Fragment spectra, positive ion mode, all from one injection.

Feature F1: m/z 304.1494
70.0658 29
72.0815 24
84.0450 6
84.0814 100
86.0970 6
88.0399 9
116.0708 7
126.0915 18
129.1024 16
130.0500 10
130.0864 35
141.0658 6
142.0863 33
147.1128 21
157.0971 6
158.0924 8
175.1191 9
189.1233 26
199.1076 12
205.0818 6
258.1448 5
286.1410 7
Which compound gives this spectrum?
[M+H]+ of C12H21N3O6; best candidate, uncertain: Nicotianamine, NC(CCNC(CCN1CCC1C(=O)O)C(=O)O)C(=O)O. This scan alone may not settle the call. Retention 1.3 min.
Peak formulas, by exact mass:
  70.0658 = C4H8N+
  72.0815 = C4H10N+
  84.0450 = C4H6NO+
  84.0814 = C5H10N+
  86.0970 = C5H12N+
  88.0399 = C3H6NO2+
  116.0708 = C5H10NO2+
  126.0915 = C7H12NO+
  129.1024 = C6H13N2O+
  130.0500 = C5H8NO3+
  130.0864 = C6H12NO2+
  141.0658 = C6H9N2O2+
  142.0863 = C7H12NO2+
  147.1128 = C6H15N2O2+
  157.0971 = C7H13N2O2+
  158.0924 = C6H12N3O2+
  189.1233 = C8H17N2O3+
  199.1076 = C9H15N2O3+
  205.0818 = C7H13N2O5+ (C5H9NO lost)
  258.1448 = C11H20N3O4+ (CH2O2 lost)
  286.1410 = C12H20N3O5+ (H2O lost)
Chance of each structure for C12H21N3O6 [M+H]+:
  Nicotianamine, NC(CCNC(CCN1CCC1C(=O)O)C(=O)O)C(=O)O: 52%
  not listed: 48%

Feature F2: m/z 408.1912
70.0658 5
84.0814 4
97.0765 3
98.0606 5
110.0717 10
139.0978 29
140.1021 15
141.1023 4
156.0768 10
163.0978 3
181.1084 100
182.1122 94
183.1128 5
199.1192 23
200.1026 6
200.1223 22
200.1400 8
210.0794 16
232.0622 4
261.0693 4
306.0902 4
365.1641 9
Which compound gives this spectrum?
By mass alone: 156.0768 C6H10N3O2+, 139.0978 C6H11N4+, 110.0717 C5H8N3+. Formula candidates: C15H30N5O6S+ (score 0.09, explains 82%). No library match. Retention 1.4 min.

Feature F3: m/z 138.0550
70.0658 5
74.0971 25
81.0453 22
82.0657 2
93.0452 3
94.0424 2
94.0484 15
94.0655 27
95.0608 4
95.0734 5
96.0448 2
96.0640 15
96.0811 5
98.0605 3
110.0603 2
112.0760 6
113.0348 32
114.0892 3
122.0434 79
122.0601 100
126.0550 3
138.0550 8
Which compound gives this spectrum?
Tentative composition C7H8NO2+. Some main peaks are unassigned, so the spectrum may be mixed. Retention 1.3 min.

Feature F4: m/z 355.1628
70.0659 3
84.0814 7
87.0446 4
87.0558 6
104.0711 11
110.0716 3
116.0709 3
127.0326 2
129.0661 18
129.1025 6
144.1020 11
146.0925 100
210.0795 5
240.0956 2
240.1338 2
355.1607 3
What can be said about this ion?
By mass alone: 146.0925 C5H12N3O2+, 144.1020 C7H14NO2+, 129.1025 C6H13N2O+, 129.0661 C5H9N2O2+, 104.0711 C4H10NO2+, 87.0558 C3H7N2O+, 84.0814 C5H10N+. No confident formula. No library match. Retention 1.5 min.

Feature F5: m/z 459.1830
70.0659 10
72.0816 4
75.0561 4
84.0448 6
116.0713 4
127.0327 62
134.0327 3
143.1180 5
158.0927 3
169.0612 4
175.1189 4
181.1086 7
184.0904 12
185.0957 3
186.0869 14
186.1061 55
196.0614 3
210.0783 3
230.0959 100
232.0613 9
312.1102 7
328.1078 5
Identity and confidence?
Tentative composition C18H31N6O4S2+. Retention 1.5 min.
Peak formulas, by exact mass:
  70.0659 = C4H8N+
  75.0561 = C2H7N2O+
  84.0448 = C4H6NO+
  127.0327 = C5H7N2S+
  143.1180 = C7H15N2O+
  169.0612 = C7H9N2O3+
  181.1086 = C8H13N4O+
  184.0904 = C8H14N3S+
  186.0869 = C7H12N3O3+
  186.1061 = C8H16N3S+
  312.1102 = C15H22NO2S2+
  328.1078 = C12H18N5O4S+

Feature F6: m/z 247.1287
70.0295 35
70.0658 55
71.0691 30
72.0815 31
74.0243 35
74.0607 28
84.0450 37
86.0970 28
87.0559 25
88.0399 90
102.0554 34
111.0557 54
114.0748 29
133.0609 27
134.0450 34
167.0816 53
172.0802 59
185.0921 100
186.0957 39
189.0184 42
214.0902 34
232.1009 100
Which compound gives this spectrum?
Tentative composition C10H19N2O5+. Retention 1.5 min.
Peak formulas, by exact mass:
  70.0295 = C3H4NO+
  70.0658 = C4H8N+
  72.0815 = C4H10N+
  74.0243 = C2H4NO2+
  74.0607 = C3H8NO+
  84.0450 = C4H6NO+
  86.0970 = C5H12N+
  87.0559 = C3H7N2O+
  88.0399 = C3H6NO2+
  102.0554 = C4H8NO2+
  111.0557 = C5H7N2O+
  133.0609 = C4H9N2O3+
  134.0450 = C4H8NO4+
  167.0816 = C8H11N2O2+ (C2H8O3 lost)
  185.0921 = C8H13N2O3+ (C2H6O2 lost)

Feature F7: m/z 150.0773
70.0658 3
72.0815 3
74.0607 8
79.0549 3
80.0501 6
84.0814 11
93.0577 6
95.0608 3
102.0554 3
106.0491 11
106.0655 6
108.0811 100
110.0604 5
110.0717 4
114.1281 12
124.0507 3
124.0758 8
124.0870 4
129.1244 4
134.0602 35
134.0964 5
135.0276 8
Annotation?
Tentative composition C6H8N5+. Some main peaks are unassigned, so the spectrum may be mixed. Retention 1.2 min.

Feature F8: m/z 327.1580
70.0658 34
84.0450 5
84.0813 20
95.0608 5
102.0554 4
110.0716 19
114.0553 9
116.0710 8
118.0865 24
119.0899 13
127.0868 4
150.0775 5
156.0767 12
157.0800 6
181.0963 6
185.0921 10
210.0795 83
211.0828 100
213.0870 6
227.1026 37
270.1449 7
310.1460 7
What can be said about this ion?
By mass alone: 156.0767 C6H10N3O2+, 150.0775 C6H8N5+, 118.0865 C5H12NO2+, 116.0710 C5H10NO2+, 114.0553 C5H8NO2+, 110.0716 C5H8N3+, 84.0813 C5H10N+, 84.0450 C4H6NO+. Often a marker: 110.0716 (histidine immonium), 84.0813 (lysine or pipecolate immonium); isomers are possible. No confident formula. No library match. Retention 1.3 min.

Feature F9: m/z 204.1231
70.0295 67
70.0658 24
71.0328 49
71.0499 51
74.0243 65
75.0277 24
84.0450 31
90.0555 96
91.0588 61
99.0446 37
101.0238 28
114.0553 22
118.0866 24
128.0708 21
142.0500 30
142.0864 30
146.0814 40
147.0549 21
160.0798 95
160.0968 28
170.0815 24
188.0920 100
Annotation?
Tentative composition C9H18NO4+. Retention 1.6 min.
Peak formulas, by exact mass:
  70.0295 = C3H4NO+
  70.0658 = C4H8N+
  71.0499 = C4H7O+
  74.0243 = C2H4NO2+
  84.0450 = C4H6NO+
  90.0555 = C3H8NO2+
  99.0446 = C5H7O2+
  101.0238 = C4H5O3+
  114.0553 = C5H8NO2+ (C4H10O2 lost)
  118.0866 = C5H12NO2+ (C4H6O2 lost)
  128.0708 = C6H10NO2+ (C3H8O2 lost)
  142.0500 = C6H8NO3+ (C3H10O lost)
  142.0864 = C7H12NO2+ (C2H6O2 lost)
  146.0814 = C6H12NO3+ (C3H6O lost)
  160.0968 = C7H14NO3+ (C2H4O lost)
  170.0815 = C8H12NO3+ (CH6O lost)
  188.0920 = C8H14NO4+ (CH4 lost)

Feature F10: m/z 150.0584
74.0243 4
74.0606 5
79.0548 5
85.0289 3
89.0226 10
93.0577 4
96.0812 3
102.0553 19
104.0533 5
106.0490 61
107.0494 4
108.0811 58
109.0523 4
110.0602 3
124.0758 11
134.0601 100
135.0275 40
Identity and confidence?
Tentative composition C5H12NO2S+. Some main peaks are unassigned, so the spectrum may be mixed. Retention 1.6 min.

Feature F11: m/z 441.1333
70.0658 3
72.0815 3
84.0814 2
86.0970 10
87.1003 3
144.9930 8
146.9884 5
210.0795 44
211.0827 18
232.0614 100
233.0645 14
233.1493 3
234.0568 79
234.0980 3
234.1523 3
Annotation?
Tentative composition C14H30N2NaO8S2+. Likely class: Oxazinanes. Retention 1.3 min.
Peak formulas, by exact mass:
  86.0970 = C5H12N+
  144.9930 = C3H6NaO3S+
  210.0795 = C7H16NO4S+

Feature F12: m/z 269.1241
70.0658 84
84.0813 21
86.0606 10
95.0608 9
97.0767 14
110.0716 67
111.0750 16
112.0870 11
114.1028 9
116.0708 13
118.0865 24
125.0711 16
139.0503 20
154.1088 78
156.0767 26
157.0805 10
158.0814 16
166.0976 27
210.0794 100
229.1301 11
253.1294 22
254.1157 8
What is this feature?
Likely formula C11H16N4O4 ([M+H]+, ion C11H17N4O4+). This scan alone may not settle the call. Retention 1.4 min.
Peak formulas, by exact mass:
  70.0658 = C4H8N+
  84.0813 = C5H10N+
  86.0606 = C4H8NO+
  95.0608 = C5H7N2+
  97.0767 = C5H9N2+
  110.0716 = C5H8N3+
  112.0870 = C5H10N3+
  114.1028 = C5H12N3+
  116.0708 = C5H10NO2+
  118.0865 = C5H12NO2+
  125.0711 = C6H9N2O+
  139.0503 = C6H7N2O2+
  156.0767 = C6H10N3O2+
  158.0814 = C7H12NO3+
  166.0976 = C8H12N3O+
Chance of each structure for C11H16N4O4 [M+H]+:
  N-Acetyl-L-carnosine, CC(=O)NCCC(=O)NC(Cc1cnc[nH]1)C(=O)O: 30%
  Hydroxyprolyl-Histidine, O=C(O)C(Cc1cnc[nH]1)NC(=O)C1CC(O)CN1: 5%
  CCC(=O)NCC(=O)NC(Cc1cnc[nH]1)C(=O)O: 4%
  not listed: 61%

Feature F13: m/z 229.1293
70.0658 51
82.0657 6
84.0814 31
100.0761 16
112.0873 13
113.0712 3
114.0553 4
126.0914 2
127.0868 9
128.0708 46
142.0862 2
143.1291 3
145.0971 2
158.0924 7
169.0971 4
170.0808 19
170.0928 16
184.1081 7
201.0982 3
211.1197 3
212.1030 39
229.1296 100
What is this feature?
Likely formula C9H16N4O3 ([M+H]+, ion C9H17N4O3+). Likely class: Carboxylic acids and derivatives. Retention 1.3 min.
Peak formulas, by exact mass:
  70.0658 = C4H8N+
  82.0657 = C5H8N+
  84.0814 = C5H10N+
  100.0761 = C5H10NO+
  112.0873 = C5H10N3+
  113.0712 = C5H9N2O+
  114.0553 = C5H8NO2+
  126.0914 = C7H12NO+
  127.0868 = C6H11N2O+
  128.0708 = C6H10NO2+
  142.0862 = C7H12NO2+ (C2H5N3O lost)
  143.1291 = C6H15N4+ (C3H2O3 lost)
  158.0924 = C6H12N3O2+ (C3H5NO lost)
  169.0971 = C8H13N2O2+ (CH4N2O lost)
  170.0808 = C8H12NO3+ (CH5N3 lost)
  170.0928 = C7H12N3O2+ (C2H5NO lost)
  184.1081 = C8H14N3O2+ (CH3NO lost)
  201.0982 = C7H13N4O3+ (C2H4 lost)
  211.1197 = C9H15N4O2+ (H2O lost)
  212.1030 = C9H14N3O3+ (NH3 lost)
  229.1296 = precursor

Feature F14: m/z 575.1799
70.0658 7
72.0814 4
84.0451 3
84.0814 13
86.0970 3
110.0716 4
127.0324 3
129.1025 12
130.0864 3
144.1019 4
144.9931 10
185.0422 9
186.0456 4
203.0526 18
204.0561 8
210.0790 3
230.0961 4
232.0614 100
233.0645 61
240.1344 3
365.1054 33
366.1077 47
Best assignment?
By mass alone: 129.1025 C6H13N2O+, 84.0814 C5H10N+. No confident formula. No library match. Retention 1.3 min.

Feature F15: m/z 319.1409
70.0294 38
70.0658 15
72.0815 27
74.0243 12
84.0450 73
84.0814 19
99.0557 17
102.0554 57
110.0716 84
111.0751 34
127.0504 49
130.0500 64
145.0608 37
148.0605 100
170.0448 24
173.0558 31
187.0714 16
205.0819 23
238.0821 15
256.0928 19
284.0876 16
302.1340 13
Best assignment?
Likely formula C15H18N4O4 ([M+H]+, ion C15H19N4O4+). This scan alone may not settle the call. Retention 1.7 min.
Peak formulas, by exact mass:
  70.0294 = C3H4NO+
  70.0658 = C4H8N+
  72.0815 = C4H10N+
  74.0243 = C2H4NO2+
  84.0450 = C4H6NO+
  84.0814 = C5H10N+
  99.0557 = C4H7N2O+
  102.0554 = C4H8NO2+
  110.0716 = C5H8N3+
  127.0504 = C5H7N2O2+
  130.0500 = C5H8NO3+
  145.0608 = C5H9N2O3+
  148.0605 = C5H10NO4+
  170.0448 = C7H8NO4+
  173.0558 = C6H9N2O4+
  187.0714 = C7H11N2O4+
  238.0821 = C10H12N3O4+ (C5H7N lost)

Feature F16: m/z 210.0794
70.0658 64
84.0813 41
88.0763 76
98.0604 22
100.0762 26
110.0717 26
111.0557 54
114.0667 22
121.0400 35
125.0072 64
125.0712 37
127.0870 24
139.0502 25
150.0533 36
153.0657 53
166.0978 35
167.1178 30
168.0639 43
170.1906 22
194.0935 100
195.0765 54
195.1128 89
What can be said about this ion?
Tentative composition C7H16NO4S+. This scan alone may not settle the call. Some main peaks are unassigned, so the spectrum may be mixed. Retention 1.6 min.

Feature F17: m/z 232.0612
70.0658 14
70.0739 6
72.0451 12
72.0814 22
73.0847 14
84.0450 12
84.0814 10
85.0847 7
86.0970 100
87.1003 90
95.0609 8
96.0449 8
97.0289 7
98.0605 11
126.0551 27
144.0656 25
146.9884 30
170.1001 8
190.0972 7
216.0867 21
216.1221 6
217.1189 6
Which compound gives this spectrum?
Likely 3[N-Morpholino]propane sulfonic acid, O=S(=O)(O)CCCN1CCOCC1 (C7H15NO4S, [M+Na]+). This scan alone may not settle the call. Retention 1.3 min.
Peak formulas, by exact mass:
  70.0658 = C4H8N+
  72.0451 = C3H6NO+
  72.0814 = C4H10N+
  84.0450 = C4H6NO+
  84.0814 = C5H10N+
  86.0970 = C5H12N+
  96.0449 = C5H6NO+
  97.0289 = C5H5O2+
  98.0605 = C5H8NO+
  126.0551 = C6H8NO2+
  144.0656 = C6H10NO3+ (CH5NaOS lost)
Chance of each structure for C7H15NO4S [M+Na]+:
  3[N-Morpholino]propane sulfonic acid, O=S(=O)(O)CCCN1CCOCC1: 78%
  not listed: 22%

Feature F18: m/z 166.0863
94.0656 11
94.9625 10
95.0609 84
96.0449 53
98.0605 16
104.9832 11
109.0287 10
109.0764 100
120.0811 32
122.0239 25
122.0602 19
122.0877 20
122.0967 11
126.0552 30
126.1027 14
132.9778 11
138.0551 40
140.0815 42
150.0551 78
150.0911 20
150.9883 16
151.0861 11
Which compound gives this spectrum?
The ion is C9H12NO2+. This scan alone may not settle the call. Retention 1.6 min.

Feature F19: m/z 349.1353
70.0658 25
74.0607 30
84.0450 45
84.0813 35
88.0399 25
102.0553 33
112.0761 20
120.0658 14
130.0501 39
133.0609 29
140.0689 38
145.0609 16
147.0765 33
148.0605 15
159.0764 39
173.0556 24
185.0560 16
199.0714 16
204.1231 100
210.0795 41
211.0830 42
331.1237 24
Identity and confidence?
Likely formula C12H20N4O8 ([M+H]+, ion C12H21N4O8+). Retention 1.5 min.
Peak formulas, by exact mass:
  70.0658 = C4H8N+
  74.0607 = C3H8NO+
  84.0450 = C4H6NO+
  84.0813 = C5H10N+
  88.0399 = C3H6NO2+
  102.0553 = C4H8NO2+
  112.0761 = C6H10NO+
  120.0658 = C4H10NO3+
  130.0501 = C5H8NO3+
  133.0609 = C4H9N2O3+
  140.0689 = C5H8N4O+•
  145.0609 = C5H9N2O3+
  147.0765 = C5H11N2O3+
  148.0605 = C5H10NO4+
  159.0764 = C6H11N2O3+
  173.0556 = C6H9N2O4+
  185.0560 = C7H9N2O4+
  199.0714 = C8H11N2O4+
  204.1231 = C9H18NO4+
  211.0830 = C8H11N4O3+
Chance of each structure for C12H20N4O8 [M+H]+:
  Asp-Thr-Asn, CC(O)C(NC(=O)C(N)CC(=O)O)C(=O)NC(CC(N)=O)C(=O)O: 7%
  Ser-Asp-Gln, NC(=O)CCC(NC(=O)C(CC(=O)O)NC(=O)C(N)CO)C(=O)O: 4%
  Asp-Ser-Gln, NC(=O)CCC(NC(=O)C(CO)NC(=O)C(N)CC(=O)O)C(=O)O: 4%
  not listed: 85%

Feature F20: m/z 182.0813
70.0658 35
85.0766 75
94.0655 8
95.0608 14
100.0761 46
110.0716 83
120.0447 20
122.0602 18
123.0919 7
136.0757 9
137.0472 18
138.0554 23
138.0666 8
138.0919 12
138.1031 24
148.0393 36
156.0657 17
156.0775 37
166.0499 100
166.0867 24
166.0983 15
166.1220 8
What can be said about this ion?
Likely formula C9H11NO3 ([M+H]+, ion C9H12NO3+). Retention 1.7 min.
Peak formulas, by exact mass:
  70.0658 = C4H8N+
  94.0655 = C6H8N+ (C3H4O3 lost)
  100.0761 = C5H10NO+ (C4H2O2 lost)
  120.0447 = C7H6NO+ (C2H6O2 lost)
  122.0602 = C7H8NO+ (C2H4O2 lost)
  136.0757 = C8H10NO+ (CH2O2 lost)
  137.0472 = C7H7NO2+•
  138.0554 = C7H8NO2+ (C2H4O lost)
  138.0919 = C8H12NO+ (CO2 lost)
  148.0393 = C8H6NO2+ (CH6O lost)
  156.0657 = C7H10NO3+ (C2H2 lost)
  166.0499 = C8H8NO3+ (CH4 lost)

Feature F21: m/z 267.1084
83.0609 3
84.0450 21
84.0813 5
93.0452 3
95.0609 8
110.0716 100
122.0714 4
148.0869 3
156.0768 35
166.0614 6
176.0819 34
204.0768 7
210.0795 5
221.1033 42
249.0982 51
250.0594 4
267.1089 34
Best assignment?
[M+H]+ of C11H14N4O4; a weak lead is O=C1CCC(C(=O)NC(Cc2cnc[nH]2)C(=O)O)N1 or something close to it. Likely class: Carboxylic acids and derivatives. Retention 1.2 min.
Peak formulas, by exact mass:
  84.0450 = C4H6NO+
  84.0813 = C5H10N+
  95.0609 = C5H7N2+
  110.0716 = C5H8N3+
  122.0714 = C6H8N3+
  156.0768 = C6H10N3O2+
  166.0614 = C7H8N3O2+
  176.0819 = C9H10N3O+ (C2H5NO3 lost)
  204.0768 = C10H10N3O2+ (CH5NO2 lost)
  221.1033 = C10H13N4O2+ (CH2O2 lost)
  249.0982 = C11H13N4O3+ (H2O lost)
  267.1089 = precursor
Chance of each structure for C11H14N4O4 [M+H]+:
  O=C1CCC(C(=O)NC(Cc2cnc[nH]2)C(=O)O)N1: 62%
  not listed: 38%

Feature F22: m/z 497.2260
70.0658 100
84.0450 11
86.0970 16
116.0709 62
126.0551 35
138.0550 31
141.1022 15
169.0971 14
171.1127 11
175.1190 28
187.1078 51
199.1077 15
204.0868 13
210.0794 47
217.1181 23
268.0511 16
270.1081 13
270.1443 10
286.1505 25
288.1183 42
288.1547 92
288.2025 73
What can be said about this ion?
By mass alone: 171.1127 C8H15N2O2+, 169.0971 C8H13N2O2+, 141.1022 C7H13N2O+, 138.0550 C7H8NO2+, 126.0551 C6H8NO2+, 116.0709 C5H10NO2+, 86.0970 C5H12N+, 84.0450 C4H6NO+. Often a marker: 86.0970 (leucine or isoleucine immonium); isomers are possible. No confident formula. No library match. Retention 1.3 min.

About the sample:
Study organism: Streptomyces
Acquired on: Q Exactive
This injection: extract: methanol; medium: SY; genotype: wild type
Project: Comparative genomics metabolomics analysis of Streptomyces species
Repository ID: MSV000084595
